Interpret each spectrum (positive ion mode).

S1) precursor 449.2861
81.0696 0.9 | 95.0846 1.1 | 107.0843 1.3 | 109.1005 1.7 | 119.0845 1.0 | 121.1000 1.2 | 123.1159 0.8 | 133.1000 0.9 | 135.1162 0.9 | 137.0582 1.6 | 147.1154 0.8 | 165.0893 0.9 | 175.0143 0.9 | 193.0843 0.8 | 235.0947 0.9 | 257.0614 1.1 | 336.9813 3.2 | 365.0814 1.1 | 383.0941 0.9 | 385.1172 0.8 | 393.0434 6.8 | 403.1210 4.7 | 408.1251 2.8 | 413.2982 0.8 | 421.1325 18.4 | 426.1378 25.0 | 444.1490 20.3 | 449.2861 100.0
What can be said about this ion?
Composition C24H42NaO6+; not identified further. This ion alone may not settle the call. It comes off at 9.6 min.

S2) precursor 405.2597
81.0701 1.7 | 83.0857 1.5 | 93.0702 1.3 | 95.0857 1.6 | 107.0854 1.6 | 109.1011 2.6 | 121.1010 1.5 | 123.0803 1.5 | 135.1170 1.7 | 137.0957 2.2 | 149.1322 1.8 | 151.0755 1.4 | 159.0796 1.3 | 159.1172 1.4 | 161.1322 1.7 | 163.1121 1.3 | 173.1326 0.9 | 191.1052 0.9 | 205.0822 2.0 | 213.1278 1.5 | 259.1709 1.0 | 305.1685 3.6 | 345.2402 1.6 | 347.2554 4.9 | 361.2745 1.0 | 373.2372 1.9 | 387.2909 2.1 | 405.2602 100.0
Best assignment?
Best ion formula, uncertain: C22H38NaO5+. It comes off at 9.6 min.
Assigned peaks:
  m/z 81.0701 C6H9+
  m/z 83.0857 C6H11+
  m/z 93.0702 C7H9+
  m/z 95.0857 C7H11+
  m/z 107.0854 C8H11+
  m/z 109.1011 C8H13+
  m/z 121.1010 C9H13+
  m/z 123.0803 C8H11O+
  m/z 135.1170 C10H15+
  m/z 137.0957 C9H13O+
  m/z 149.1322 C11H17+
  m/z 151.0755 C9H11O2+
  m/z 159.0796 C11H11O+
  m/z 161.1322 C12H17+
  m/z 163.1121 C11H15O+
  m/z 173.1326 C13H17+
  m/z 191.1052 C12H15O2+
  m/z 205.0822 C10H14NaO3+
  m/z 345.2402 C22H33O3+ (H5NaO2 lost)
  m/z 405.2602 precursor

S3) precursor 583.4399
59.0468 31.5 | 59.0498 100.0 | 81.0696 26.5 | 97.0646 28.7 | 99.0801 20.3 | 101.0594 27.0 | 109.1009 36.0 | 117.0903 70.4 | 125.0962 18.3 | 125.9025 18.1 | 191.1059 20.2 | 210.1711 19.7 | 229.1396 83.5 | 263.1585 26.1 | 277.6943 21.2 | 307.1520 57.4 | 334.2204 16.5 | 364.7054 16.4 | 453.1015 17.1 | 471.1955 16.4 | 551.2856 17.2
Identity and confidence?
Best ion formula, uncertain: C30H63O10+. It comes off at 9.7 min.
Assigned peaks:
  m/z 59.0498 C3H7O+
  m/z 81.0696 C6H9+
  m/z 97.0646 C6H9O+
  m/z 99.0801 C6H11O+
  m/z 101.0594 C5H9O2+
  m/z 109.1009 C8H13+
  m/z 117.0903 C6H13O2+
  m/z 125.0962 C8H13O+
  m/z 191.1059 C12H15O2+
Candidates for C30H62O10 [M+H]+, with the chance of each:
  11% CCOCC(OCC)C(OCC)C(COCCCCOCC(OCC)C(OCC)C(COCC)OCC)OCC
  8% Polidocanol, CCCCCCCCCCCCOCCOCCOCCOCCOCCOCCOCCOCCOCCO
  81% something else

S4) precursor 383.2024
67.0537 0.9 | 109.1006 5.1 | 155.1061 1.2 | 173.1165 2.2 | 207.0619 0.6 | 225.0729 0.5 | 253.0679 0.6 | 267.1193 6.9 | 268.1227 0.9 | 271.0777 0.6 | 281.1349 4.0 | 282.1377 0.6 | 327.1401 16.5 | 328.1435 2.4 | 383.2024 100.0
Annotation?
[M+Na]+ of C18H32O7, probably Tributyl citrate, CCCCOC(=O)CC(O)(CC(=O)OCCCC)C(=O)OCCCC. Class: Carboxylic acids and derivatives. It comes off at 9.7 min.
Assigned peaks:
  m/z 67.0537 C5H7+
  m/z 109.1006 C8H13+
  m/z 155.1061 C9H15O2+
  m/z 173.1165 C9H17O3+
  m/z 267.1193 C12H20NaO5+
  m/z 281.1349 C13H22NaO5+
  m/z 327.1401 C14H24NaO7+ (C4H8 lost)
  m/z 383.2024 precursor
Candidates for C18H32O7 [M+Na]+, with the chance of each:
  85% Tributyl citrate, CCCCOC(=O)CC(O)(CC(=O)OCCCC)C(=O)OCCCC
  6% tris(2-methylpropyl) 2-hydroxypropane-1,2,3-tricarboxylate, CC(C)COC(=O)CC(O)(CC(=O)OCC(C)C)C(=O)OCC(C)C
  9% something else

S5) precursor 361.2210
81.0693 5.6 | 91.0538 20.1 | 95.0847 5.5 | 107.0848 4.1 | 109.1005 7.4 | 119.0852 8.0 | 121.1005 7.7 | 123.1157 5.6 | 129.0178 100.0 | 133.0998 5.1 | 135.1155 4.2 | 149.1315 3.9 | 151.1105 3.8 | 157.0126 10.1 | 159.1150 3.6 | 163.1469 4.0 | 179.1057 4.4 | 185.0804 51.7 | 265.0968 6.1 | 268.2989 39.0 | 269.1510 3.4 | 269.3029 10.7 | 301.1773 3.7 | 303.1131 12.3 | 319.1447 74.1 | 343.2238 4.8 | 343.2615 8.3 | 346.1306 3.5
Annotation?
Ion C18H33O7+, likely [M+H]+ of C18H32O7; structure open. It comes off at 9.7 min.
Assigned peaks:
  m/z 81.0693 C6H9+
  m/z 91.0538 C7H7+
  m/z 95.0847 C7H11+
  m/z 107.0848 C8H11+
  m/z 109.1005 C8H13+
  m/z 119.0852 C9H11+
  m/z 121.1005 C9H13+
  m/z 123.1157 C9H15+
  m/z 129.0178 C5H5O4+
  m/z 133.0998 C10H13+
  m/z 135.1155 C10H15+
  m/z 157.0126 C6H5O5+
  m/z 179.1057 C11H15O2+
  m/z 185.0804 C9H13O4+
Candidates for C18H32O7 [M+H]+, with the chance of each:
  22% Tributyl citrate, CCCCOC(=O)CC(O)(CC(=O)OCCCC)C(=O)OCCCC
  5% tris(2-methylpropyl) 2-hydroxypropane-1,2,3-tricarboxylate, CC(C)COC(=O)CC(O)(CC(=O)OCC(C)C)C(=O)OCC(C)C
  4% 2-(2-dodecoxy-2-oxoethyl)-2-hydroxybutanedioic acid, CCCCCCCCCCCCOC(=O)CC(O)(CC(=O)O)C(=O)O
  69% something else

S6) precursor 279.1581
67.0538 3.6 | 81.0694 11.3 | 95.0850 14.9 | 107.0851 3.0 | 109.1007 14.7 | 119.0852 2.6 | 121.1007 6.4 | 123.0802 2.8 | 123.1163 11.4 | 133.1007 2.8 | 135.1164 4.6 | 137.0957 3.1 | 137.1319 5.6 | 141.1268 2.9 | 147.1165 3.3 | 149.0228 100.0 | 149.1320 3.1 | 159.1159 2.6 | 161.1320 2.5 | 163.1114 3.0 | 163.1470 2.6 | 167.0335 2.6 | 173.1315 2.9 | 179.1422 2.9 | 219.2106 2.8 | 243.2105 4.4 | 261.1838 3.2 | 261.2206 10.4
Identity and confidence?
Ion C16H23O4+, likely [M+H]+ of C16H22O4; structure open. Class: Benzene and substituted derivatives. This scan alone may not settle the call. It comes off at 9.7 min.
Assigned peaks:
  m/z 81.0694 C6H9+
  m/z 95.0850 C7H11+
  m/z 109.1007 C8H13+
  m/z 121.1007 C9H13+
  m/z 123.1163 C9H15+
  m/z 135.1164 C10H15+
  m/z 137.1319 C10H17+
  m/z 149.0228 C8H5O3+
Candidates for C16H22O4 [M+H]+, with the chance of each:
  15% Dibutyl phthalate, CCCCOC(=O)c1ccccc1C(=O)OCCCC
  6% Diisobutyl phthalate, CC(C)COC(=O)c1ccccc1C(=O)OCC(C)C
  5% Octyl hydrogen phthalate, CCCCCCCCOC(=O)c1ccccc1C(=O)O
  3% Di-tert-butyl phthalate, CC(C)(C)OC(=O)c1ccccc1C(=O)OC(C)(C)C
  71% something else

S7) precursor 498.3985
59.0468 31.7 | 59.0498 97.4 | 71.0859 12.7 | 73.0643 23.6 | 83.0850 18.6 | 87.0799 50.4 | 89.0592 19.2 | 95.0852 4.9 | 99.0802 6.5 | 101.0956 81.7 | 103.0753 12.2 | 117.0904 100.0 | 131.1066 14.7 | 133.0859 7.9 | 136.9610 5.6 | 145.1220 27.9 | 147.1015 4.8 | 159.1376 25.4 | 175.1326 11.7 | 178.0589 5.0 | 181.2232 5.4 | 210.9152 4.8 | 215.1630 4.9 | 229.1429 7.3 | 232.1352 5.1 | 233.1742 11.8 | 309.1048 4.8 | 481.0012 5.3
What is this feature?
Best ion formula, uncertain: C25H56NO8+. This scan alone may not settle the call. It comes off at 9.7 min.
Assigned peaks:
  m/z 59.0498 C3H7O+
  m/z 71.0859 C5H11+
  m/z 73.0643 C4H9O+
  m/z 83.0850 C6H11+
  m/z 87.0799 C5H11O+
  m/z 89.0592 C4H9O2+
  m/z 95.0852 C7H11+
  m/z 99.0802 C6H11O+
  m/z 101.0956 C6H13O+
  m/z 103.0753 C5H11O2+
  m/z 117.0904 C6H13O2+
  m/z 131.1066 C7H15O2+
  m/z 133.0859 C6H13O3+
  m/z 145.1220 C8H17O2+
  m/z 147.1015 C7H15O3+
  m/z 159.1376 C9H19O2+
  m/z 175.1326 C9H19O3+
  m/z 215.1630 C12H23O3+
  m/z 229.1429 C12H21O4+
  m/z 233.1742 C12H25O4+
Candidates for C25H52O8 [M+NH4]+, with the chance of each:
  24% CCCCCCCCCCCOCCOCCOCCOCCOCCOCCOCCO
  5% CCCCCCCCCCCCOCC(O)COCCOCCOCCOCCOCCO
  71% something else

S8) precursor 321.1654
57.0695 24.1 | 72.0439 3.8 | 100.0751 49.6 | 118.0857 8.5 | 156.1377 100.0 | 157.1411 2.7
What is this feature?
Low-mass fragments fit 156.1377 C9H18NO+, 118.0857 C5H12NO2+, 100.0751 C5H10NO+, 57.0695 C4H9+. Ranked ion formulas (unconfirmed): C13H25N2O7+ 0.27; C14H29N2O2S2+ 0.14. It comes off at 9.8 min.

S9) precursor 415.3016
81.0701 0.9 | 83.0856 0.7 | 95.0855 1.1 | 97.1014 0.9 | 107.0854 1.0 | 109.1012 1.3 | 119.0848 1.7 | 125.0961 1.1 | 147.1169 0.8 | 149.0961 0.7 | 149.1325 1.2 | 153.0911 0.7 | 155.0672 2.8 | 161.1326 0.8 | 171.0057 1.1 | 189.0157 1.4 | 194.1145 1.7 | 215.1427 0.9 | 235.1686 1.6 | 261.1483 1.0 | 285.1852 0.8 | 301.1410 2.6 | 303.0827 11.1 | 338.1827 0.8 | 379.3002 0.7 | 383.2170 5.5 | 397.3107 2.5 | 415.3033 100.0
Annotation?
Composition C21H44NaO6+; not identified further. This ion alone may not settle the call. It comes off at 9.8 min.

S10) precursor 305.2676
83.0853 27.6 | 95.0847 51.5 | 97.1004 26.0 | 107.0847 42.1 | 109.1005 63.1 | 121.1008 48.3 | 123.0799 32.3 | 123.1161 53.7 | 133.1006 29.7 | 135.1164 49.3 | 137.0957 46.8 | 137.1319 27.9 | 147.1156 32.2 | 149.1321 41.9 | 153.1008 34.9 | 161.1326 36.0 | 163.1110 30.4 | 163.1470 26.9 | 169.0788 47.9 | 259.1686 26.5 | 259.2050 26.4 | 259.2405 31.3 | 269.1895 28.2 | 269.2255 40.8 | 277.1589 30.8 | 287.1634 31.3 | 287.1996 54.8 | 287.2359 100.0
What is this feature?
Composition C17H37O4+; not identified further. This scan alone may not settle the call. It comes off at 9.9 min.

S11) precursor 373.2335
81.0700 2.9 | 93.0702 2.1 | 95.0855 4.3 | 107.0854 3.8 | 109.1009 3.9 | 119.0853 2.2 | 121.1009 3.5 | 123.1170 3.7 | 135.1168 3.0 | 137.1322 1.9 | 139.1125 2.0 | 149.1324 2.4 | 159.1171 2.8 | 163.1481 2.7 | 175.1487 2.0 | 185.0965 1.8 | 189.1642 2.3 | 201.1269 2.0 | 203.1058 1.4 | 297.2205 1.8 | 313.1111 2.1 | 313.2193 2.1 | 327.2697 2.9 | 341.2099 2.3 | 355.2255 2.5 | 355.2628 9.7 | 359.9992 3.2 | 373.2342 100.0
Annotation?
Ion C21H34NaO4+, likely [M+Na]+ of C21H34O4; structure open. Class: Prenol lipids. It comes off at 10.0 min.
Assigned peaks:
  m/z 81.0700 C6H9+
  m/z 93.0702 C7H9+
  m/z 95.0855 C7H11+
  m/z 107.0854 C8H11+
  m/z 109.1009 C8H13+
  m/z 119.0853 C9H11+
  m/z 121.1009 C9H13+
  m/z 123.1170 C9H15+
  m/z 135.1168 C10H15+
  m/z 137.1322 C10H17+
  m/z 149.1324 C11H17+
  m/z 159.1171 C12H15+
  m/z 163.1481 C12H19+
  m/z 201.1269 C14H17O+
  m/z 203.1058 C13H15O2+
  m/z 297.2205 C21H29O+ (H5NaO3 lost)
  m/z 373.2342 precursor

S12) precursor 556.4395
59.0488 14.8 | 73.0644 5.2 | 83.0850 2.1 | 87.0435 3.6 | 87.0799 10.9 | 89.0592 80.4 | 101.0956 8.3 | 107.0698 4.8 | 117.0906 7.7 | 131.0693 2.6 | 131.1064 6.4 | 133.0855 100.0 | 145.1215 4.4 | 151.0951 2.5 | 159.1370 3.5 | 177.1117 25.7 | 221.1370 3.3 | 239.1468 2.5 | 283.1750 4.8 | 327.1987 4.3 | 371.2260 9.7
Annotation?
[M+NH4]+ of C28H58O9; a weak lead is Octaethylene glycol monododecyl ether, CCCCCCCCCCCCOCCOCCOCCOCCOCCOCCOCCOCCO or something close to it. Class: Organooxygen compounds. It comes off at 10.0 min.
Assigned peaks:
  m/z 59.0488 C3H7O+
  m/z 73.0644 C4H9O+
  m/z 87.0799 C5H11O+
  m/z 89.0592 C4H9O2+
  m/z 101.0956 C6H13O+
  m/z 107.0698 C4H11O3+
  m/z 117.0906 C6H13O2+
  m/z 131.1064 C7H15O2+
  m/z 133.0855 C6H13O3+
  m/z 145.1215 C8H17O2+
  m/z 177.1117 C8H17O4+
  m/z 371.2260 C16H35O9+
Candidates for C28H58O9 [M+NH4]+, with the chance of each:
  54% Octaethylene glycol monododecyl ether, CCCCCCCCCCCCOCCOCCOCCOCCOCCOCCOCCOCCO
  46% something else

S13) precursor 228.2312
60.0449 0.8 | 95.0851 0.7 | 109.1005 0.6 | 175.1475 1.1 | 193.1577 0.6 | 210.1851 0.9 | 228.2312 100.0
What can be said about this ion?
Best ion formula, uncertain: C14H30NO+. This scan alone may not settle the call. It comes off at 10.2 min.

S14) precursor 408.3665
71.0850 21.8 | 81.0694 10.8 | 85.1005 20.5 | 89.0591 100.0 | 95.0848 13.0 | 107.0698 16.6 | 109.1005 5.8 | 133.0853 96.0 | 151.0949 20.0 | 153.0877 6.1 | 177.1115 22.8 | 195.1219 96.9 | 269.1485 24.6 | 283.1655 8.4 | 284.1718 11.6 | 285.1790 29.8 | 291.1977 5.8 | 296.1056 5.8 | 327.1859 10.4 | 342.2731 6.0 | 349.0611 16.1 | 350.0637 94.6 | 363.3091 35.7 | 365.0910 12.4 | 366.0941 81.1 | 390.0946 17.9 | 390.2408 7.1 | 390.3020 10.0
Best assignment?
Ion C22H50NO5+, likely [M+NH4]+ of C22H46O5; structure open. It comes off at 10.2 min.
Assigned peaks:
  m/z 71.0850 C5H11+
  m/z 81.0694 C6H9+
  m/z 85.1005 C6H13+
  m/z 95.0848 C7H11+
  m/z 107.0698 C4H11O3+
  m/z 109.1005 C8H13+
  m/z 151.0949 C6H15O4+
  m/z 195.1219 C8H19O5+
  m/z 363.3091 C20H43O5+ (C2H7N lost)
Candidates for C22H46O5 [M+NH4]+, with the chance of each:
  38% 2-[2-[2-(2-tetradecoxyethoxy)ethoxy]ethoxy]ethanol, CCCCCCCCCCCCCCOCCOCCOCCOCCO
  62% something else

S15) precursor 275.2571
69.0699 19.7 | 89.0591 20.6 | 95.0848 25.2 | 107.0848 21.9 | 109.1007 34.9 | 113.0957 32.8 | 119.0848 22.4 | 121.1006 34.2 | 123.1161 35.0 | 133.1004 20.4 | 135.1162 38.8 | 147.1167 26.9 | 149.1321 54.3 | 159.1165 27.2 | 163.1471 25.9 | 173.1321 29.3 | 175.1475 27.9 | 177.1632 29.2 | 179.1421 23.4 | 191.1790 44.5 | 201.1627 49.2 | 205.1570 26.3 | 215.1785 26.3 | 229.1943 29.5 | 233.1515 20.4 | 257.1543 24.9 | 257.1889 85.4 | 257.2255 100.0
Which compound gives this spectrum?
Composition C16H35O3+; not identified further. This scan alone may not settle the call. It comes off at 10.2 min.

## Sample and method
Source given for the study: environmental samples
Acquired on: LTQ Orbitrap Elite
Material: sea spray aerosol on filter
Title: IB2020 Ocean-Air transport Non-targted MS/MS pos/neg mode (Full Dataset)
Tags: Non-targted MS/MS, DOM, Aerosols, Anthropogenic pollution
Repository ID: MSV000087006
